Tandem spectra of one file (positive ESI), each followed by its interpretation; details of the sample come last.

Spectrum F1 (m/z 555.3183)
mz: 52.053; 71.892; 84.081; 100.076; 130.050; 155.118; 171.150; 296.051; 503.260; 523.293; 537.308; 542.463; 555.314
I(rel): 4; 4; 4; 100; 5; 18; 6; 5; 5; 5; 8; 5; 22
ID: Best ion formula, uncertain: C30H43N4O6+. A better scan would help confirm this. RT = 2.5 min.
Annotated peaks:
  555.314 = C30H43N4O6+ precursor
  537.308 = C30H41N4O5+ loss of H2O
  523.293 = C29H39N4O5+ loss of CH4O
  171.150 = C9H19N2O+
  155.118 = C8H15N2O+
  130.050 = C5H8NO3+
  100.076 = C5H10NO+
  84.081 = C5H10N+

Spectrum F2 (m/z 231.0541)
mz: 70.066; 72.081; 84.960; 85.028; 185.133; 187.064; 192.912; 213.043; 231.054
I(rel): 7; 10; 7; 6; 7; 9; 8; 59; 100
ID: Likely metal adduct ion. A better scan would help confirm this. RT = 2.7 min

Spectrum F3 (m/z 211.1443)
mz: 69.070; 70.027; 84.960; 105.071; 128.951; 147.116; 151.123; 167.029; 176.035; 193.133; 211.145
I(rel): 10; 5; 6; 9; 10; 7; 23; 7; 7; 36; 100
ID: Ion C11H19N2O2+, likely [M+H]+ of C11H18N2O2; structure open. RT = 2.3 min.
Annotated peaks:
  211.145 = C11H19N2O2+ precursor
  193.133 = C11H17N2O+ loss of H2O
  151.123 = C9H15N2+ loss of C2H4O2
  105.071 = C8H9+
  69.070 = C5H9+

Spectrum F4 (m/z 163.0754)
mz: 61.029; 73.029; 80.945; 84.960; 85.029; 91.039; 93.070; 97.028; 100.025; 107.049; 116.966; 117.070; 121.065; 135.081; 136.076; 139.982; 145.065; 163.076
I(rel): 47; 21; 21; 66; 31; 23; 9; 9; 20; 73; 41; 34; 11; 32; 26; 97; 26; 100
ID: Ion formula C10H11O2+; adduct and structure open. RT = 2.2 min

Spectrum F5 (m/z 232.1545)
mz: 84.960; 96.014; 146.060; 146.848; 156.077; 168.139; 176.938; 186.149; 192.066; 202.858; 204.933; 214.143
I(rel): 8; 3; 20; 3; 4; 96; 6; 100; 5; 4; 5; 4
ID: Best ion formula, uncertain: C11H22NO4+. Likely class: Carboxylic acids and derivatives. A better scan would help confirm this. RT = 2.3 min.
Annotated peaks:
  214.143 = C11H20NO3+ loss of H2O
  186.149 = C10H20NO2+ loss of CH2O2
  168.139 = C10H18NO+ loss of CH2O2 + H2O

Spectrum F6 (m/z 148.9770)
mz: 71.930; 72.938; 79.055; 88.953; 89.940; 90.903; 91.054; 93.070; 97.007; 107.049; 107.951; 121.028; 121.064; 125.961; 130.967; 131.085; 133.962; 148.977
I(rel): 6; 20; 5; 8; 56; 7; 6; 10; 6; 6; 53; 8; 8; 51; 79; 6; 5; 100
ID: Likely inorganic or metal-containing ion. RT = 2.3 min

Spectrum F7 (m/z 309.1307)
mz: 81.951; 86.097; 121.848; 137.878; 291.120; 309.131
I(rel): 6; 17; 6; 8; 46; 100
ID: Neutral losses: H2O to 291.120. Low-mass fragments fit 86.097 C5H12N+. Often a marker: 86.097 (leucine or isoleucine immonium); isomers are possible. No formula scored well. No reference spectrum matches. RT = 2.7 min

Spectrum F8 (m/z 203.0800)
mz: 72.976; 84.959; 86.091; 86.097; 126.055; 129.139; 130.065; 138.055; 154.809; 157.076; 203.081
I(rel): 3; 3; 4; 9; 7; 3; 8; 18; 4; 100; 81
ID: Low-mass fragments fit 157.076 C10H9N2+, 138.055 C7H8NO2+, 130.065 C9H8N+, 126.055 C6H8NO2+. No formula scored well. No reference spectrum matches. RT = 2.0 min

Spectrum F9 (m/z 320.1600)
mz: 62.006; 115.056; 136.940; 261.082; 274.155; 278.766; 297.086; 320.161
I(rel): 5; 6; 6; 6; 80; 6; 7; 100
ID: Ion C16H22N3O4+, likely [M+H]+ of C16H21N3O4; structure open. A better scan would help confirm this. RT = 2.4 min.
Annotated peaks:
  320.161 = C16H22N3O4+ precursor
  274.155 = C15H20N3O2+ loss of CH2O2

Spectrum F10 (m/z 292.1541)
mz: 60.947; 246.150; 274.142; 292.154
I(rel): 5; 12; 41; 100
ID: Ion C16H22NO4+, likely [M+H]+ of C16H21NO4; structure open. RT = 2.1 min

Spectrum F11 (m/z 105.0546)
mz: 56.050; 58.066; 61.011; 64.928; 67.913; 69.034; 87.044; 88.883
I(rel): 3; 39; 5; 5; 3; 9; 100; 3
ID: Ion C4H9O3+, likely [M+H]+ of C4H8O3; structure open. RT = 1.8 min.
Annotated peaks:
  87.044 = C4H7O2+ loss of H2O
  69.034 = C4H5O+ loss of 2 H2O
Possible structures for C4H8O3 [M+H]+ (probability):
  4-Hydroxybutyric acid, O=C(O)CCCO 0.11
  not listed 0.89

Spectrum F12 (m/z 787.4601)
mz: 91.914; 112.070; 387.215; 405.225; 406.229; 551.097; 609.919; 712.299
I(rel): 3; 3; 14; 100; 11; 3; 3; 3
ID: Best ion formula, uncertain: C42H68NaO12+. RT = 2.4 min.
Annotated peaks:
  405.225 = C21H34NaO6+

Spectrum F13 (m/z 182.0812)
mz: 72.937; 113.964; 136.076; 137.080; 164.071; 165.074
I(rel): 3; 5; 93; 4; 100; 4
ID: Ion C9H12NO3+, likely [M+H]+ of C9H11NO3; structure open. RT = 2.8 min.
Annotated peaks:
  164.071 = C9H10NO2+ loss of H2O
  136.076 = C8H10NO+ loss of CH2O2
Possible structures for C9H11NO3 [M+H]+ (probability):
  Tyrosine, NC(Cc1ccc(O)cc1)C(=O)O 0.13
  not listed 0.87

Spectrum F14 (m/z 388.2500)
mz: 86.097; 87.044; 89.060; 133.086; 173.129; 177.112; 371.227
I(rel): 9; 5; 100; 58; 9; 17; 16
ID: Low-mass fragments fit 173.129 C8H17N2O2+, 133.086 C6H13O3+, 89.060 C4H9O2+, 87.044 C4H7O2+, 86.097 C5H12N+. Often a marker: 133.086 (polyethylene glycol unit), 89.060 (polyethylene glycol unit); isomers are possible. Ranked ion formulas (unconfirmed): C20H38NO4S+ (67% of fragment height). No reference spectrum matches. RT = 2.4 min

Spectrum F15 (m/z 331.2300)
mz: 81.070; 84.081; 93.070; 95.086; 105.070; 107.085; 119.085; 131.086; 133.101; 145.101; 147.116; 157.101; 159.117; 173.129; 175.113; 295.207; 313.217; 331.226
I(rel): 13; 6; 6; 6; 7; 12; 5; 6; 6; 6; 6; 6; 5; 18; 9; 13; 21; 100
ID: Low-mass fragments fit 131.086 C10H11+, 119.085 C9H11+, 107.085 C8H11+, 105.070 C8H9+, 95.086 C7H11+, 93.070 C7H9+, 84.081 C5H10N+, 81.070 C6H9+. Often a marker: 84.081 (lysine or pipecolate immonium); isomers are possible. No formula scored well. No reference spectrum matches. RT = 2.8 min

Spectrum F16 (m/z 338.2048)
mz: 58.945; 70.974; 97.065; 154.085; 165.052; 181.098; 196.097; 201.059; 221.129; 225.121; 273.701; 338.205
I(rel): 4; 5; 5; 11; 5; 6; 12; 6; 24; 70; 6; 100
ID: Ion C15H29N3NaO4+, likely [M+Na]+ of C15H29N3O4; structure open. A better scan would help confirm this. RT = 2.8 min.
Annotated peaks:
  338.205 = C15H29N3NaO4+ precursor
  225.121 = C9H18N2NaO3+
  221.129 = C12H17N2O2+
  196.097 = C10H14NO3+
  165.052 = C7H10NaO3+
  154.085 = C6H13NNaO2+
  97.065 = C6H9O+
  70.974 = NaO3+

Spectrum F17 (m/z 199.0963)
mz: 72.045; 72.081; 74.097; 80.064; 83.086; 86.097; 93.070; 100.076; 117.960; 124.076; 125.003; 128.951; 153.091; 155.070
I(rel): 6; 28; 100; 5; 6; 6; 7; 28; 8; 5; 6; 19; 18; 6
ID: Best ion formula, uncertain: C10H15O4+. A better scan would help confirm this. Much of the strong signal is not assigned to this ion. RT = 2.6 min

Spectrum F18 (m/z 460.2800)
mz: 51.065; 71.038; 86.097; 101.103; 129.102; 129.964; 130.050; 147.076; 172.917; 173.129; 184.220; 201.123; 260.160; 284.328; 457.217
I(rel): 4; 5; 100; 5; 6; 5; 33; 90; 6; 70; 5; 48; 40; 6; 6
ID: Best ion formula, uncertain: C21H44NNaO6P+. This spectrum alone may not be enough to confirm it. RT = 2.4 min

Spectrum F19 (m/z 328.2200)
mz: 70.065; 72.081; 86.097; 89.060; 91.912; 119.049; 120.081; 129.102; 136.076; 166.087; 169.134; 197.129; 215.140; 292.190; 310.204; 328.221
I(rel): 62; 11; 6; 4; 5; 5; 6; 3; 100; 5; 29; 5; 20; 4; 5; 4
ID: Low-mass fragments fit 120.081 C8H10N+, 86.097 C5H12N+, 72.081 C4H10N+, 70.065 C4H8N+. Often a marker: 70.065 (proline immonium); isomers are possible. No formula scored well. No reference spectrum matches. RT = 2.4 min

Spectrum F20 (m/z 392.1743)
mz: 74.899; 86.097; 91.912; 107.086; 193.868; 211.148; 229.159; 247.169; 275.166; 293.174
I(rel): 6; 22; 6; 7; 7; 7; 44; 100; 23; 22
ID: Low-mass fragments fit 107.086 C8H11+, 86.097 C5H12N+. Often a marker: 86.097 (leucine or isoleucine immonium); isomers are possible. No formula scored well. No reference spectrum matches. RT = 2.8 min

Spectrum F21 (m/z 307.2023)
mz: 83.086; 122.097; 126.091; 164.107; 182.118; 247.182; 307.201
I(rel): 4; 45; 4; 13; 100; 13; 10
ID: Best ion formula, uncertain: C17H27N2O3+. RT = 2.5 min.
Annotated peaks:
  307.201 = C17H27N2O3+ precursor
  182.118 = C10H16NO2+
  164.107 = C10H14NO+
  126.091 = C7H12NO+
  122.097 = C8H12N+

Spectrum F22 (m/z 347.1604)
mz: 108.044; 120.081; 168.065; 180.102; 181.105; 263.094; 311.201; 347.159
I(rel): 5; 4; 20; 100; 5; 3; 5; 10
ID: Best ion formula, uncertain: C18H23N2O5+. A better scan would help confirm this. RT = 2.5 min.
Annotated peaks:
  347.159 = C18H23N2O5+ precursor
  180.102 = C10H14NO2+
  168.065 = C8H10NO3+
  108.044 = C6H6NO+

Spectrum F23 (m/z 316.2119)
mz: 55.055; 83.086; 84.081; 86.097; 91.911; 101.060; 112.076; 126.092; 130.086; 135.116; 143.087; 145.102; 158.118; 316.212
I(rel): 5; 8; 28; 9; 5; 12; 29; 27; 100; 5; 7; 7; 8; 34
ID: Best ion formula, uncertain: C16H30NO5+. RT = 2.8 min.
Annotated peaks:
  316.212 = C16H30NO5+ precursor
  158.118 = C8H16NO2+
  135.116 = C10H15+
  130.086 = C6H12NO2+
  126.092 = C7H12NO+
  112.076 = C6H10NO+
  101.060 = C5H9O2+
  86.097 = C5H12N+
  84.081 = C5H10N+
  83.086 = C6H11+
  55.055 = C4H7+

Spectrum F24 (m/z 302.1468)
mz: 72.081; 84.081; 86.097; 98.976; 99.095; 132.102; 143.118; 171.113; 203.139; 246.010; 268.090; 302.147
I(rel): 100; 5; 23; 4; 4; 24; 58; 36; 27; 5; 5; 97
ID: Low-mass fragments fit 143.118 C7H15N2O+, 132.102 C6H14NO2+, 86.097 C5H12N+, 72.081 C4H10N+. Often a marker: 86.097 (leucine or isoleucine immonium); isomers are possible. Ranked ion formulas (unconfirmed): C11H20N5O5+ (83% of fragment height). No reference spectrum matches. RT = 2.3 min

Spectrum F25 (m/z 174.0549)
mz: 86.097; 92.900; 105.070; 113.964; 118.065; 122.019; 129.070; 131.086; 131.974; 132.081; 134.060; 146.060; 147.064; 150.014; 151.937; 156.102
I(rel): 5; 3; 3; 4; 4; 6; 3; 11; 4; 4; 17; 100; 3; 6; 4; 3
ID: Ion C10H8NO2+, likely [M+H]+ of C10H7NO2; structure open. A better scan would help confirm this. RT = 2.4 min.
Annotated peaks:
  146.060 = C9H8NO+ loss of CO
  118.065 = C8H8N+ loss of C2O2

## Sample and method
Sample origin: Rattus norvegicus
MS platform: Q Exactive
Study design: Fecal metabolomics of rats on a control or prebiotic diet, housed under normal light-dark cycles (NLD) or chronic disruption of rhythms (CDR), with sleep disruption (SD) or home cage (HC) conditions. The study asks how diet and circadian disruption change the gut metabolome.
Preparation in this study: Fecal extracts analysed by reversed-phase C18 LC-MS/MS on a Q Exactive in positive mode.
Setting: chronic disruption of rhythms
Treatment: prebiotic diet
Material: feces
Dataset: ONR Primary - Rat - fecal
MassIVE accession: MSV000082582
